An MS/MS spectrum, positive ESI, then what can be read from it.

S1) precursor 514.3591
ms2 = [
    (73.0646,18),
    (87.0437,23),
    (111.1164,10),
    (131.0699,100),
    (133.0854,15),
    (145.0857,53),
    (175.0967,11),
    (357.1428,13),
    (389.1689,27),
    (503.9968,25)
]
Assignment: C24H52NO10+; most likely C24H48O10 as [M+NH4]+. No structure assigned. A better scan would help confirm this. It comes off at 7.6 min.

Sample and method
Source given for the study: environmental samples
MS platform: LTQ Orbitrap Elite
Sample: material: seawater or river water; method: LC-MS/MS positive mode, LTQ Orbitrap Elite; extract: PPL solid-phase extraction; site: Tijuana River; latitude and longitude as deposited: 32.55 N, 117.08 W; setting: river water (Tijuana River)
Dataset: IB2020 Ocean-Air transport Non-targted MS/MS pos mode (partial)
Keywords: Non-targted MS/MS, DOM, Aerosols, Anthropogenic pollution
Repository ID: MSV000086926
